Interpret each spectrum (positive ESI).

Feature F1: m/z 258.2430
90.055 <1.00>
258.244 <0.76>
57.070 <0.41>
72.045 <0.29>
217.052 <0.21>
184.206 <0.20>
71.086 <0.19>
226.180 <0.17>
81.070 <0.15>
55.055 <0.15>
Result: C15H32NO2+; most likely C15H31NO2 as [M+H]+. No structure assigned. Eluted at 168 s.
Assigned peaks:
  258.244: C15H32NO2+ precursor
  184.206: C12H26N+ loss of C3H6O2
  90.055: C3H8NO2+
  81.070: C6H9+
  72.045: C3H6NO+
  71.086: C5H11+
  57.070: C4H9+
  55.055: C4H7+

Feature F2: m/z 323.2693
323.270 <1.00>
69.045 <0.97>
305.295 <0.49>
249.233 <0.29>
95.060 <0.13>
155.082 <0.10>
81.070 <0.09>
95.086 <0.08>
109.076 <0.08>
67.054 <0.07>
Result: Fragments with one fitting formula: 155.082 C7H11N2O2+, 109.076 C6H9N2+, 95.086 C7H11+, 95.060 C5H7N2+, 81.070 C6H9+, 69.045 C3H5N2+, 67.054 C5H7+. No confident formula. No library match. Eluted at 171 s.

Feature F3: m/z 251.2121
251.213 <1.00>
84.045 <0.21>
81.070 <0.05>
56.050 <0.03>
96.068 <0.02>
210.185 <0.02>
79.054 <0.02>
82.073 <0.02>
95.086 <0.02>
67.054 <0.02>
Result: Ion formula probably C15H27N2O+. Another ion of the same compound would help confirm this. Eluted at 172 s.
Assigned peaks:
  251.213: C15H27N2O+ precursor
  210.185: C13H24NO+ loss of C2H3N
  95.086: C7H11+
  84.045: C4H6NO+
  81.070: C6H9+
  79.054: C6H7+
  67.054: C5H7+
  56.050: C3H6N+

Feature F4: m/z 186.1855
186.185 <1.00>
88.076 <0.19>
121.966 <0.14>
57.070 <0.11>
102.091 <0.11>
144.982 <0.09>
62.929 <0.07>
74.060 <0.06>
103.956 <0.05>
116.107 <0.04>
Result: [M+H]+ of C11H23NO; a weak lead is undecanamide, CCCCCCCCCCC(N)=O or something close to it. Eluted at 173 s.
Assigned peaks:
  186.185: C11H24NO+ precursor
  116.107: C6H14NO+ loss of C5H10
  102.091: C5H12NO+ loss of C6H12
  88.076: C4H10NO+ loss of C7H14
  74.060: C3H8NO+
  57.070: C4H9+
Chance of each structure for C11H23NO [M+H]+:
  undecanamide, CCCCCCCCCCC(N)=O: 0.62
  other: 0.38

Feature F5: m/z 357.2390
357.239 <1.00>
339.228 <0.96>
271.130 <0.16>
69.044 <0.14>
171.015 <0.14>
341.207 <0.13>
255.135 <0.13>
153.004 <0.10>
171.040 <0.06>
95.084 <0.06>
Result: Precursor loses H2O to 339.228. Tentative formulas, best first: C18H33N2O5+ (41% of fragment height). The first would be C18H32N2O5 as [M+H]+. Assuming C18H33N2O5+: peaks explained: 341.207 C17H29N2O5+, 339.228 C18H31N2O4+, 271.130 C12H19N2O5+, 255.135 C12H19N2O4+, 171.040 C6H7N2O4+. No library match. Eluted at 173 s.

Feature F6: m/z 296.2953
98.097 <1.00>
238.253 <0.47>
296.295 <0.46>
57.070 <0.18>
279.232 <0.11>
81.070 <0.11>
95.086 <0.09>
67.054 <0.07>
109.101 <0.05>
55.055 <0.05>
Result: C19H38NO+; most likely C19H37NO as [M+H]+. No structure assigned. Eluted at 176 s.
Assigned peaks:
  296.295: C19H38NO+ precursor
  238.253: C16H32N+ loss of C3H6O
  109.101: C8H13+
  98.097: C6H12N+
  95.086: C7H11+
  81.070: C6H9+
  67.054: C5H7+
  57.070: C4H9+
  55.055: C4H7+

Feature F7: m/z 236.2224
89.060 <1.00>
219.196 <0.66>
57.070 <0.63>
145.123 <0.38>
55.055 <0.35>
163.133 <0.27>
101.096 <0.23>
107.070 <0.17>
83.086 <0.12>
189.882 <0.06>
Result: [M+NH4]+ of C12H26O3, probably 1-[2-(2-butoxyethoxy)ethoxy]butane, CCCCOCCOCCOCCCC. Likely class: Organooxygen compounds. Eluted at 176 s.
Assigned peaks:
  219.196: C12H27O3+ loss of NH3
  163.133: C8H19O3+ (piece *OCCOCCOCCCC)
  107.070: C4H11O3+
  101.096: C6H13O+ (piece *CCOCCCC)
  83.086: C6H11+
  57.070: C4H9+ (piece *CCCC)
  55.055: C4H7+
Chance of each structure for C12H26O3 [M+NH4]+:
  1-[2-(2-butoxyethoxy)ethoxy]butane, CCCCOCCOCCOCCCC: 0.76
  other: 0.24

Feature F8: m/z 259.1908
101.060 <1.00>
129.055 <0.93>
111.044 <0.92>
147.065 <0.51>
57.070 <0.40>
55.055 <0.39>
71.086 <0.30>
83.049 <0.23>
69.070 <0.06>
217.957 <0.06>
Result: Likely Mono(2-ethylhexyl) adipate, CCCCC(CC)COC(=O)CCCCC(=O)O or a close isomer (C14H26O4, [M+H]+). Eluted at 177 s.
Assigned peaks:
  147.065: C6H11O4+
  129.055: C6H9O3+
  111.044: C6H7O2+
  101.060: C5H9O2+
  83.049: C5H7O+
  71.086: C5H11+
  69.070: C5H9+
  57.070: C4H9+
  55.055: C4H7+
Chance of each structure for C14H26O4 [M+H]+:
  Mono(2-ethylhexyl) adipate, CCCCC(CC)COC(=O)CCCCC(=O)O: 0.32
  Diisobutyl adipate, CC(C)COC(=O)CCCCC(=O)OCC(C)C: 0.04
  other: 0.64

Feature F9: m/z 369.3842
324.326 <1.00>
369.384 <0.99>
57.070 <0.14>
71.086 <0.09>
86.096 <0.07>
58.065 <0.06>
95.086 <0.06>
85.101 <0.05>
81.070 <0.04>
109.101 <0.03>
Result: Likely Stearamidopropyl dimethylamine, CCCCCCCCCCCCCCCCCC(=O)NCCCN(C)C or a close isomer (C23H48N2O, [M+H]+). Likely class: Fatty Acyls. Eluted at 179 s.
Assigned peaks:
  369.384: C23H49N2O+ precursor
  324.326: C21H42NO+ loss of C2H7N
  95.086: C7H11+
  86.096: C5H12N+
  85.101: C6H13+
  81.070: C6H9+
  71.086: C5H11+
  58.065: C3H8N+
  57.070: C4H9+
Chance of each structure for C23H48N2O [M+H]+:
  Stearamidopropyl dimethylamine, CCCCCCCCCCCCCCCCCC(=O)NCCCN(C)C: 0.72
  N-[3-(dimethylamino)propyl]-16-methylheptadecanamide, CC(C)CCCCCCCCCCCCCCC(=O)NCCCN(C)C: 0.10
  other: 0.18

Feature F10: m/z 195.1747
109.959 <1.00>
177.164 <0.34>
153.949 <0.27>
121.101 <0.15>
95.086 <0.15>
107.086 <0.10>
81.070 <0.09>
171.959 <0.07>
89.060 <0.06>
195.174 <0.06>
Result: Ion formula C13H23O+; adduct and structure open. Much of the strong signal is not assigned to this ion. Eluted at 184 s.

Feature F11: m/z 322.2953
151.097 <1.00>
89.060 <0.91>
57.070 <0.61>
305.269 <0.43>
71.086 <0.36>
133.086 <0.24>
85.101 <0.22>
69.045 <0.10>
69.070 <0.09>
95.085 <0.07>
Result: Likely 2-[2-(2-undecoxyethoxy)ethoxy]ethanol, CCCCCCCCCCCOCCOCCOCCO or a close isomer (C17H36O4, [M+NH4]+). Eluted at 184 s.
Assigned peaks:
  305.269: C17H37O4+ loss of NH3
  151.097: C6H15O4+
  95.085: C7H11+
  85.101: C6H13+
  71.086: C5H11+
  69.070: C5H9+
  57.070: C4H9+
Chance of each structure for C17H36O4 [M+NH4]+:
  2-[2-(2-undecoxyethoxy)ethoxy]ethanol, CCCCCCCCCCCOCCOCCOCCO: 0.71
  other: 0.29

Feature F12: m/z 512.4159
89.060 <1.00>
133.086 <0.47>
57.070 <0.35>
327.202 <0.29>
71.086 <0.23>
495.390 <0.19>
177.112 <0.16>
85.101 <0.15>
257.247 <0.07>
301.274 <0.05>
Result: [M+NH4]+ of C26H54O8; a weak lead is Dodecylheptaglycol, CCCCCCCCCCCCOCCOCCOCCOCCOCCOCCOCCO or something close to it. Likely class: Organooxygen compounds. Eluted at 186 s.
Assigned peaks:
  495.390: C26H55O8+ loss of NH3
  327.202: C14H31O8+
  257.247: C16H33O2+
  177.112: C8H17O4+
  133.086: C6H13O3+
  89.060: C4H9O2+
  85.101: C6H13+
  71.086: C5H11+
  57.070: C4H9+
Chance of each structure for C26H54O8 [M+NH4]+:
  Dodecylheptaglycol, CCCCCCCCCCCCOCCOCCOCCOCCOCCOCCOCCO: 0.61
  other: 0.39

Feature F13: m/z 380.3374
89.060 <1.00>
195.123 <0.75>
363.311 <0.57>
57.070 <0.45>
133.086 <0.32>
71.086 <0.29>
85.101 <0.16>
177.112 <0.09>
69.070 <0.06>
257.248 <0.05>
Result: Likely 3,6,9,12-Tetraoxatetracosan-1-ol, CCCCCCCCCCCCOCCOCCOCCOCCO or a close isomer (C20H42O5, [M+NH4]+). Likely class: Organooxygen compounds. Eluted at 187 s.
Assigned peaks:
  363.311: C20H43O5+ loss of NH3
  195.123: C8H19O5+
  85.101: C6H13+
  71.086: C5H11+
  69.070: C5H9+
  57.070: C4H9+
Chance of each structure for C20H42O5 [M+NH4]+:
  3,6,9,12-Tetraoxatetracosan-1-ol, CCCCCCCCCCCCOCCOCCOCCOCCO: 0.77
  2-[2-[2-[2-(3-methylundecoxy)ethoxy]ethoxy]ethoxy]ethanol, CCCCCCCCC(C)CCOCCOCCOCCOCCO: 0.03
  other: 0.20

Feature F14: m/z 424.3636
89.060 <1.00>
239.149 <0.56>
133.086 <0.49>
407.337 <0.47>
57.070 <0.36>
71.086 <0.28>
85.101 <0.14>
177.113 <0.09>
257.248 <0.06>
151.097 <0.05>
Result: Likely Laureth-5, CCCCCCCCCCCCOCCOCCOCCOCCOCCO or a close isomer (C22H46O6, [M+NH4]+). Likely class: Organooxygen compounds. Eluted at 187 s.
Assigned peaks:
  407.337: C22H47O6+ loss of NH3
  239.149: C10H23O6+
  151.097: C6H15O4+
  85.101: C6H13+
  71.086: C5H11+
  57.070: C4H9+
Chance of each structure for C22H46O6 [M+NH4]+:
  Laureth-5, CCCCCCCCCCCCOCCOCCOCCOCCOCCO: 0.79
  other: 0.21

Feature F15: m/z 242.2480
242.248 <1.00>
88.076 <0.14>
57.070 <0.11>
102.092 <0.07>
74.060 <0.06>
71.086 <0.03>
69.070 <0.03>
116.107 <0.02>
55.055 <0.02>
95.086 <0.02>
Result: [M+H]+ of C15H31NO; a weak lead is Pentadecanamide, CCCCCCCCCCCCCCC(N)=O or something close to it. Eluted at 189 s.
Assigned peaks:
  242.248: C15H32NO+ precursor
  116.107: C6H14NO+
  102.092: C5H12NO+
  95.086: C7H11+
  88.076: C4H10NO+
  74.060: C3H8NO+
  71.086: C5H11+
  69.070: C5H9+
  57.070: C4H9+
  55.055: C4H7+
Chance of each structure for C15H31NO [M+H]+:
  Pentadecanamide, CCCCCCCCCCCCCCC(N)=O: 0.29
  other: 0.71

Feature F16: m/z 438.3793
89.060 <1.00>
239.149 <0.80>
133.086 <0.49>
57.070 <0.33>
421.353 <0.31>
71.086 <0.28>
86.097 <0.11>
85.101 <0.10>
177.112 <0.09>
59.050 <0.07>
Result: C23H52NO6+; most likely C23H48O6 as [M+NH4]+. No structure assigned. Eluted at 191 s.
Assigned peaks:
  421.353: C23H49O6+ loss of NH3
  239.149: C10H23O6+
  85.101: C6H13+
  71.086: C5H11+
  59.050: C3H7O+
  57.070: C4H9+
Chance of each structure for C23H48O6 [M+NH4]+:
  2-[2-[2-[2-(2-tridecoxyethoxy)ethoxy]ethoxy]ethoxy]ethanol, CCCCCCCCCCCCCOCCOCCOCCOCCOCCO: 0.19
  CCCCCCCCCCCC(C)OCCOCCOCCOCCOCCO (in silico): 0.13
  other: 0.68

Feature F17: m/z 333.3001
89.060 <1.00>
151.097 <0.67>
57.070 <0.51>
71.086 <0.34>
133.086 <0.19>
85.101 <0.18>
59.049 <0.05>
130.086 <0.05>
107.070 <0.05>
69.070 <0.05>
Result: [M+H]+ of C19H40O4; a weak lead is 2-[2-(2-tridecoxyethoxy)ethoxy]ethanol, CCCCCCCCCCCCCOCCOCCOCCO or something close to it. Likely class: Organooxygen compounds. Eluted at 191 s.
Assigned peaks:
  151.097: C6H15O4+
  107.070: C4H11O3+
  85.101: C6H13+
  71.086: C5H11+
  69.070: C5H9+
  59.049: C3H7O+
  57.070: C4H9+
Chance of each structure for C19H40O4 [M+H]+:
  2-[2-(2-tridecoxyethoxy)ethoxy]ethanol, CCCCCCCCCCCCCOCCOCCOCCO: 0.63
  2-[2-[2-(11-methyldodecoxy)ethoxy]ethoxy]ethanol, CC(C)CCCCCCCCCCOCCOCCOCCO: 0.04
  other: 0.33

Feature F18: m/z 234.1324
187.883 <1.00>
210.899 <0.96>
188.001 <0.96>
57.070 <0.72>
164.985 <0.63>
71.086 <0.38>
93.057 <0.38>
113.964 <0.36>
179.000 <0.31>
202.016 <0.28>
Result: Fragments with one fitting formula: 71.086 C5H11+, 57.070 C4H9+. No confident formula. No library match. Eluted at 192 s.

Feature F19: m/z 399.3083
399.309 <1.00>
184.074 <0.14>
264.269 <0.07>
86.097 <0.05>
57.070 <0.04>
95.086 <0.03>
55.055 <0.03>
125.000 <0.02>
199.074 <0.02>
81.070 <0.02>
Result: Fragments with one fitting formula: 95.086 C7H11+, 86.097 C5H12N+, 81.070 C6H9+, 57.070 C4H9+, 55.055 C4H7+. No confident formula. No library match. Eluted at 192 s.

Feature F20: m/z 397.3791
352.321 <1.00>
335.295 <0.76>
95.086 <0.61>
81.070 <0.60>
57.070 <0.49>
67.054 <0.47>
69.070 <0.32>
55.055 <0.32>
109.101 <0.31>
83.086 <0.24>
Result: Precursor loses C2H7N to 352.321. Fragments with one fitting formula: 109.101 C8H13+, 95.086 C7H11+, 83.086 C6H11+, 81.070 C6H9+, 69.070 C5H9+, 67.054 C5H7+, 57.070 C4H9+, 55.055 C4H7+. Tentative formulas, best first: C24H49N2O2+ (81% of fragment height). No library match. Eluted at 193 s.

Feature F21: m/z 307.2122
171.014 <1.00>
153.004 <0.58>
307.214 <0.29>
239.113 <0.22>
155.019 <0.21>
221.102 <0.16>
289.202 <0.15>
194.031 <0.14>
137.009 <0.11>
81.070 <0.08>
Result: Precursor loses H2O to 289.202. Fragments with one fitting formula: 81.070 C6H9+. No confident formula. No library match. Eluted at 193 s.

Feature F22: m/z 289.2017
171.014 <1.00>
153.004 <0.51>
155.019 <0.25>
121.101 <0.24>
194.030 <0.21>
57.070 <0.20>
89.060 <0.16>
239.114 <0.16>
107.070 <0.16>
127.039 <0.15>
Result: Fragments with one fitting formula: 107.070 C4H11O3+, 89.060 C4H9O2+, 57.070 C4H9+. Commonly read as 89.060 (polyethylene glycol unit), though other structures fit. No confident formula. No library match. Eluted at 193 s.

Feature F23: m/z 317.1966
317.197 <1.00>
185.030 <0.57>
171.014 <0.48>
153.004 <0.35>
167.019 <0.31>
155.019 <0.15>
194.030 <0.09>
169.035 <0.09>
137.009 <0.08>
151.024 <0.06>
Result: No confident formula. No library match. Eluted at 194 s.

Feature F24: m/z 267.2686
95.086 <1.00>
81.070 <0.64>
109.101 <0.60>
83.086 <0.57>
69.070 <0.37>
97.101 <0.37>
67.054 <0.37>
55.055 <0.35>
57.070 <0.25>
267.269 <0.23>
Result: Ion formula C18H35O+; adduct and structure open. Eluted at 195 s.
Assigned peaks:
  267.269: C18H35O+ precursor
  109.101: C8H13+
  97.101: C7H13+
  95.086: C7H11+
  83.086: C6H11+
  81.070: C6H9+
  69.070: C5H9+
  67.054: C5H7+
  57.070: C4H9+
  55.055: C4H7+

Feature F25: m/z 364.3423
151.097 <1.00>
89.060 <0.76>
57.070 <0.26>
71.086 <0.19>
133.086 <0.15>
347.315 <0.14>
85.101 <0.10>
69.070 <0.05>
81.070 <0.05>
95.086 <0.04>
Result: [M+NH4]+ of C20H42O4; a weak lead is 2-[2-(2-tetradecoxyethoxy)ethoxy]ethanol, CCCCCCCCCCCCCCOCCOCCOCCO or something close to it. Eluted at 195 s.
Assigned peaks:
  347.315: C20H43O4+ loss of NH3
  151.097: C6H15O4+
  95.086: C7H11+
  85.101: C6H13+
  81.070: C6H9+
  71.086: C5H11+
  69.070: C5H9+
  57.070: C4H9+
Chance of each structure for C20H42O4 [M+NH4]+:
  2-[2-(2-tetradecoxyethoxy)ethoxy]ethanol, CCCCCCCCCCCCCCOCCOCCOCCO: 0.69
  other: 0.31

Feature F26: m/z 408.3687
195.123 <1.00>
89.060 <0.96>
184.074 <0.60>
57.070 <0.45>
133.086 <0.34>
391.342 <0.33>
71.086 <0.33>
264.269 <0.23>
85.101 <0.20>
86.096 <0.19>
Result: Precursor loses NH3 to 391.342. Fragments with one fitting formula: 133.086 C6H13O3+, 89.060 C4H9O2+, 86.096 C5H12N+, 85.101 C6H13+, 71.086 C5H11+, 57.070 C4H9+. Commonly read as 133.086 (polyethylene glycol unit), 89.060 (polyethylene glycol unit), though other structures fit. No confident formula. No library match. Eluted at 195 s.

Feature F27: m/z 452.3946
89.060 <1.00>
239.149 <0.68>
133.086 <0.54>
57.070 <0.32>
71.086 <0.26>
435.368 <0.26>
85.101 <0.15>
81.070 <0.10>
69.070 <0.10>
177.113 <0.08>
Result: Likely CCCCCCCCCCCCCCOCCOCCOCCOCCOCCO or a close isomer (C24H50O6, [M+NH4]+). Eluted at 196 s.
Assigned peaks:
  435.368: C24H51O6+ loss of NH3
  239.149: C10H23O6+
  85.101: C6H13+
  81.070: C6H9+
  71.086: C5H11+
  69.070: C5H9+
  57.070: C4H9+
Chance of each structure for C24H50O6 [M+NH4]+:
  CCCCCCCCCCCCCCOCCOCCOCCOCCOCCO: 0.72
  other: 0.28

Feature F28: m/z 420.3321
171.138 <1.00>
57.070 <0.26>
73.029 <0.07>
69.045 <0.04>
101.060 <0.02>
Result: [M+NH4]+ of C22H42O6, probably Triethylene glycol bis(2-ethylhexanoate), CCCCC(CC)C(=O)OCCOCCOCCOC(=O)C(CC)CCCC. Eluted at 198 s.
Assigned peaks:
  171.138: C10H19O2+ (piece *CCOC(=O)C(CC)CCCC)
  73.029: C3H5O2+
  57.070: C4H9+ (piece *CCCC)
Chance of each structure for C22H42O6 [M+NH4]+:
  Triethylene glycol bis(2-ethylhexanoate), CCCCC(CC)C(=O)OCCOCCOCCOC(=O)C(CC)CCCC: 0.86
  other: 0.14

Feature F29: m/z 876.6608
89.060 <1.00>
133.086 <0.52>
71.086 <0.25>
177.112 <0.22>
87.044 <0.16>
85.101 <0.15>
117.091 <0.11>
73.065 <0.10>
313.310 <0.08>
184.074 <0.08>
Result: [M+NH4]+ of C44H90O15; a weak lead is CCCCCCCCCCCCCCCCOCCOCCOCCOCCOCCOCCOCCOCCOCCOCCOCCOCCOCCOCCO or something close to it. Eluted at 200 s.
Assigned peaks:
  313.310: C20H41O2+
  177.112: C8H17O4+
  133.086: C6H13O3+
  117.091: C6H13O2+
  89.060: C4H9O2+
  87.044: C4H7O2+
  85.101: C6H13+
  73.065: C4H9O+
  71.086: C5H11+
Chance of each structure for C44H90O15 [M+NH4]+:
  CCCCCCCCCCCCCCCCOCCOCCOCCOCCOCCOCCOCCOCCOCCOCCOCCOCCOCCOCCO: 0.43
  other: 0.57

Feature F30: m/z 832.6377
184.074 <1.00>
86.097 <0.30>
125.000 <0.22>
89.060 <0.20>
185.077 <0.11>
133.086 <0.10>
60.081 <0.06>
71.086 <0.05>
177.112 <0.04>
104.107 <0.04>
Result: Fragments with one fitting formula: 133.086 C6H13O3+, 89.060 C4H9O2+, 86.097 C5H12N+, 60.081 C3H10N+. Commonly read as 89.060 (polyethylene glycol unit), though other structures fit. No confident formula. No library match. Eluted at 201 s.

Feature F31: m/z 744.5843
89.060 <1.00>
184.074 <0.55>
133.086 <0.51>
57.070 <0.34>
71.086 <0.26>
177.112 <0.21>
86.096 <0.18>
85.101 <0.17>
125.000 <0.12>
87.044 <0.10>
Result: Fragments with one fitting formula: 133.086 C6H13O3+, 89.060 C4H9O2+, 87.044 C4H7O2+, 86.096 C5H12N+, 85.101 C6H13+, 71.086 C5H11+, 57.070 C4H9+. Commonly read as 133.086 (polyethylene glycol unit), 89.060 (polyethylene glycol unit), though other structures fit. No confident formula. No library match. Eluted at 201 s.

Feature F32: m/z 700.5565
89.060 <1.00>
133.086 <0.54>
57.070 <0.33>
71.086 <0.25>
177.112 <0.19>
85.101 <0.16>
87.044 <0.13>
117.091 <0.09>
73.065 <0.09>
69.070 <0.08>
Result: [M+NH4]+ of C36H74O11; a weak lead is CCCCCCCCCCCCCCCCOCCOCCOCCOCCOCCOCCOCCOCCOCCOCCO or something close to it. Likely class: Organooxygen compounds. Eluted at 202 s.
Assigned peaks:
  177.112: C8H17O4+
  133.086: C6H13O3+
  117.091: C6H13O2+
  89.060: C4H9O2+
  87.044: C4H7O2+
  85.101: C6H13+
  73.065: C4H9O+
  71.086: C5H11+
  69.070: C5H9+
  57.070: C4H9+
Chance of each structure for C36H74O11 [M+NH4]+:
  CCCCCCCCCCCCCCCCOCCOCCOCCOCCOCCOCCOCCOCCOCCOCCO: 0.50
  other: 0.50

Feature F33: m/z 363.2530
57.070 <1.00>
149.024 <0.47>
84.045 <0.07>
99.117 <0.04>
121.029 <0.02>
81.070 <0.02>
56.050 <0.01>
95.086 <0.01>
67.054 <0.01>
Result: [M+H]+ of C22H34O4; a weak lead is Diheptyl phthalate, CCCCCCCOC(=O)c1ccccc1C(=O)OCCCCCCC or something close to it. Likely class: Benzene and substituted derivatives. Eluted at 203 s.
Assigned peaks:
  149.024: C8H5O3+
  57.070: C4H9+
Chance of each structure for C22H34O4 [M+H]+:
  Diisoheptyl phthalate, CC(C)CCCCOC(=O)c1ccccc1C(=O)OCCCCC(C)C: 0.30
  Diheptyl phthalate, CCCCCCCOC(=O)c1ccccc1C(=O)OCCCCCCC: 0.13
  bis(4,4-dimethylpentyl) benzene-1,2-dicarboxylate, CC(C)(C)CCCOC(=O)c1ccccc1C(=O)OCCCC(C)(C)C: 0.08
  bis(2-ethylpentyl) benzene-1,2-dicarboxylate, CCCC(CC)COC(=O)c1ccccc1C(=O)OCC(CC)CCC: 0.05
  bis(4-methylhexyl) benzene-1,2-dicarboxylate, CCC(C)CCCOC(=O)c1ccccc1C(=O)OCCCC(C)CC: 0.05
  other: 0.39

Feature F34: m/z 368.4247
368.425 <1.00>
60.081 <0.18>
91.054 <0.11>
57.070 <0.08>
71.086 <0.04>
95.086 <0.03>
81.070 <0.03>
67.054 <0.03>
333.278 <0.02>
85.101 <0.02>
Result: Likely docosyl(trimethyl)azanium, CCCCCCCCCCCCCCCCCCCCCC[N+](C)(C)C or a close isomer (C25H54N, [M]+). Likely class: Organonitrogen compounds. Eluted at 204 s.
Assigned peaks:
  368.425: C25H54N+ precursor
  85.101: C6H13+
  71.086: C5H11+
  60.081: C3H10N+
  57.070: C4H9+
Chance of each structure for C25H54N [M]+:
  docosyl(trimethyl)azanium, CCCCCCCCCCCCCCCCCCCCCC[N+](C)(C)C: 0.72
  other: 0.28

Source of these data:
Mass spectrometer: Q Exactive
Method: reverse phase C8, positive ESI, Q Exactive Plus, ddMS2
Run type: blank
Study: Mice GIMap Large-Intestine Positive
Repository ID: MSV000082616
